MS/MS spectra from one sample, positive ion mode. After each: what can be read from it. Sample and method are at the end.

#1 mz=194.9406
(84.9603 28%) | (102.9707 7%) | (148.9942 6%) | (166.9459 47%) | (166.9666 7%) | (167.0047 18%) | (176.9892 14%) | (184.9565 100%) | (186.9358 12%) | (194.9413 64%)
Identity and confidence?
Likely inorganic or metal-containing ion. It comes off at 138 s.

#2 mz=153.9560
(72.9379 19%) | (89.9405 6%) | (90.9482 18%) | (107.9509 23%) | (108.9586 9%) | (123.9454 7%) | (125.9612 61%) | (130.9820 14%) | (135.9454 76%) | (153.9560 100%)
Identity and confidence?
Likely inorganic or metal-containing ion. It comes off at 152 s.

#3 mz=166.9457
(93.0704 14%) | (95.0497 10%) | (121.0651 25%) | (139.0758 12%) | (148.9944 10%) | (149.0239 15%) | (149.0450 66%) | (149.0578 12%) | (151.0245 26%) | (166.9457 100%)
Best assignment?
No confident formula. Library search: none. It comes off at 137 s.

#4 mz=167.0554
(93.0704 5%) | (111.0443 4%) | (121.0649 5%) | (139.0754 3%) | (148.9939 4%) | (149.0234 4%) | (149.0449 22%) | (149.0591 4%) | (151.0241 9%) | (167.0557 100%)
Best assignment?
Neutral losses: H2O to 149.0449. No confident formula. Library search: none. It comes off at 143 s.

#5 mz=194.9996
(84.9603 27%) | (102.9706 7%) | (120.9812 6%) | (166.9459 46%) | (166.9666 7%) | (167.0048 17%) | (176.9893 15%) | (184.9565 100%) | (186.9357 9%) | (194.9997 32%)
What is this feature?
Neutral losses: H2O to 176.9893, CO to 167.0048. No confident formula. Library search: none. It comes off at 139 s.

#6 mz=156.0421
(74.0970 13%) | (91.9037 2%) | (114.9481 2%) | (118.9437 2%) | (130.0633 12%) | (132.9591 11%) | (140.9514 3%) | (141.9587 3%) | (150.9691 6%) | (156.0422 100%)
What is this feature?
Tentative composition C8H7NNaO+. Another ion of the same compound would help confirm this. It comes off at 144 s.

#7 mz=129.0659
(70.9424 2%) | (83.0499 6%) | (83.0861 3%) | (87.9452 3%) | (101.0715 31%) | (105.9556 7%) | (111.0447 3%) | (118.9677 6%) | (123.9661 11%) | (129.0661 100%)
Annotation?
Ion formula C5H9N2O2+; adduct and structure open. It comes off at 153 s.

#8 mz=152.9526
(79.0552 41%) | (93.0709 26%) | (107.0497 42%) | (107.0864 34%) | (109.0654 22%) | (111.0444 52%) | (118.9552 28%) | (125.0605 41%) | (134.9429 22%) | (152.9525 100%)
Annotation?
Neutral losses: H2O to 134.9429. No confident formula. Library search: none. It comes off at 122 s.

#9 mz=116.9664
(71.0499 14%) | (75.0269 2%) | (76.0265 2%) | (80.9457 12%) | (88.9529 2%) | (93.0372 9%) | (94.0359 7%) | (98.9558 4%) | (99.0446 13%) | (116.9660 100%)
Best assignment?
Neutral losses: H2O to 98.9558, 2 H2O to 80.9457. No confident formula. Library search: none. It comes off at 141 s.

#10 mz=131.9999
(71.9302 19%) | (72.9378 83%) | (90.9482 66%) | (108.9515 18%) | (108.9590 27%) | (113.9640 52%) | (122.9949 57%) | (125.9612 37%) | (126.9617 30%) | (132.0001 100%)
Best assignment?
Likely inorganic or metal-containing ion. It comes off at 150 s.

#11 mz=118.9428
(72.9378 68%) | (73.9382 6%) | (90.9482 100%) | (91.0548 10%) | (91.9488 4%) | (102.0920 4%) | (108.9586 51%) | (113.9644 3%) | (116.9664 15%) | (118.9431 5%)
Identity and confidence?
Likely inorganic or metal-containing ion. It comes off at 176 s.

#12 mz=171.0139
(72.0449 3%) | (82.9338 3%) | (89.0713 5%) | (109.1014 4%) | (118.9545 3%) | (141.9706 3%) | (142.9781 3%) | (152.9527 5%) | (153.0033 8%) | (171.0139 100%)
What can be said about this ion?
Neutral losses: H2O to 153.0033. No confident formula. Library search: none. It comes off at 148 s.

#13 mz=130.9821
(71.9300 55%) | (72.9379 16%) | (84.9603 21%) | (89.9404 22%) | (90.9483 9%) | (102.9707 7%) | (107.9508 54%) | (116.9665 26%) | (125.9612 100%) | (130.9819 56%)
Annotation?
Likely inorganic or metal-containing ion. It comes off at 107 s.

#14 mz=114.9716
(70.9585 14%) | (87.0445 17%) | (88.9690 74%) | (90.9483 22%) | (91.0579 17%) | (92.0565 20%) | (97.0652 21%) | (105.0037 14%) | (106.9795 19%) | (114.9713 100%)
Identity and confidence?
Likely iron adduct ion: FeC2H5NO+. It comes off at 126 s.

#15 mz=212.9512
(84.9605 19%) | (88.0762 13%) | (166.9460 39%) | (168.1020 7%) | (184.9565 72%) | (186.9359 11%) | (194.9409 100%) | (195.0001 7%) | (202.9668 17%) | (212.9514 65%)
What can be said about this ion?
Likely inorganic or metal-containing ion. It comes off at 149 s.

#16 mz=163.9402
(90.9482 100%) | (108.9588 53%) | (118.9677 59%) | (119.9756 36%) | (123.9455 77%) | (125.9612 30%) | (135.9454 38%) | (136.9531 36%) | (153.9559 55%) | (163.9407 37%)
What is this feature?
Likely inorganic or metal-containing ion. It comes off at 111 s.

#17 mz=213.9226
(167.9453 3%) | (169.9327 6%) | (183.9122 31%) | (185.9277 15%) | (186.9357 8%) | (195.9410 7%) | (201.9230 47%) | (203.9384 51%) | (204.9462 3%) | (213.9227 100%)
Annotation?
Likely inorganic or metal-containing ion. It comes off at 152 s.

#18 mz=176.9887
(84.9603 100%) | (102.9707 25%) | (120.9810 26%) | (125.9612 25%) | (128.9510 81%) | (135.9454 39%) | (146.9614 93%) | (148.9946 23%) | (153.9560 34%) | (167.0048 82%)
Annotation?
Likely inorganic or metal-containing ion. It comes off at 182 s.

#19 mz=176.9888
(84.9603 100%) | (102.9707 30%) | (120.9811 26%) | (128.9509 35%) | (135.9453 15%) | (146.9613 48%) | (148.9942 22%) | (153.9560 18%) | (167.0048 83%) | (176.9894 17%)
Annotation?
Likely inorganic or metal-containing ion. It comes off at 136 s.

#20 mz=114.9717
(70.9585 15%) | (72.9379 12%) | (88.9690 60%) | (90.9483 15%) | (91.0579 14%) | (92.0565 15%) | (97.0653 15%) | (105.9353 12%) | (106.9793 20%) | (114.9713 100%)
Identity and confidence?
Likely iron adduct ion: FeC2H5NO+. It comes off at 150 s.

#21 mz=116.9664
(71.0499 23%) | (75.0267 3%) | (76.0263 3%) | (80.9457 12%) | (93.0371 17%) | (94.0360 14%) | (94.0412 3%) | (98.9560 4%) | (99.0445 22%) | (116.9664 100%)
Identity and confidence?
Neutral losses: H2O to 98.9560, 2 H2O to 80.9457. No confident formula. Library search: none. It comes off at 118 s.

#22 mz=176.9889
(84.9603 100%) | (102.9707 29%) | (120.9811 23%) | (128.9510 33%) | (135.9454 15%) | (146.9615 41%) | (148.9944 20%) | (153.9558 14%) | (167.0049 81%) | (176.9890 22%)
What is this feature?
Likely inorganic or metal-containing ion. It comes off at 113 s.

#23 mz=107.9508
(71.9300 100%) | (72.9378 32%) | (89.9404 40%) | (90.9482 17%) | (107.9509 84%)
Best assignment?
Likely inorganic or metal-containing ion. It comes off at 152 s.

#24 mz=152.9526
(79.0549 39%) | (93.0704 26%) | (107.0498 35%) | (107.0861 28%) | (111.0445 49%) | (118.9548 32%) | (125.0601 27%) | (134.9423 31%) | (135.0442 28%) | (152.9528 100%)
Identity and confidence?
Neutral losses: H2O to 134.9423. No confident formula. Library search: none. It comes off at 149 s.

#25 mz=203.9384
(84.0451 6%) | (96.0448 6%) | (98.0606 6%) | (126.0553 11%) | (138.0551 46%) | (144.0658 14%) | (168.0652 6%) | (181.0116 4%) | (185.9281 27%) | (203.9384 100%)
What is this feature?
Neutral losses: H2O to 185.9281. No confident formula. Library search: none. It comes off at 113 s.

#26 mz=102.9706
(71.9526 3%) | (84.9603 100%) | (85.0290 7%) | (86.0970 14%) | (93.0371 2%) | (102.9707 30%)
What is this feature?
Neutral losses: H2O to 84.9603. No confident formula. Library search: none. It comes off at 144 s.

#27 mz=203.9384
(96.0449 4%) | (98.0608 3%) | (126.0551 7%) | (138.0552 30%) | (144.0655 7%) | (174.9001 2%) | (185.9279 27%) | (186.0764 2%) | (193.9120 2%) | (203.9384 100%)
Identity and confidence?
Neutral losses: H2O to 185.9279. No confident formula. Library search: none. It comes off at 183 s.

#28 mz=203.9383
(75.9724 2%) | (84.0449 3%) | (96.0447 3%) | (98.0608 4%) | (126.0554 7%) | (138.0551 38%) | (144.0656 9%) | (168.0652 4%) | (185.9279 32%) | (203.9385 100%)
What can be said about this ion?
Neutral losses: H2O to 185.9279. No confident formula. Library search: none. It comes off at 137 s.

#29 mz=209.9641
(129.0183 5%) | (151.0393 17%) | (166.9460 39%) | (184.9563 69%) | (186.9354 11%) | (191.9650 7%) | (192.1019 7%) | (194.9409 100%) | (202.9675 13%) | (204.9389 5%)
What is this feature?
Likely inorganic or metal-containing ion. It comes off at 146 s.

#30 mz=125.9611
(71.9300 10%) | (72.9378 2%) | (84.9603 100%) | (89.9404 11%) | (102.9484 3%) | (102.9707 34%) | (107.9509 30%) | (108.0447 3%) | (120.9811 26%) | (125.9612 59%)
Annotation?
Likely inorganic or metal-containing ion. It comes off at 173 s.

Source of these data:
Instrument: Q Exactive
Run type: blank
Dataset: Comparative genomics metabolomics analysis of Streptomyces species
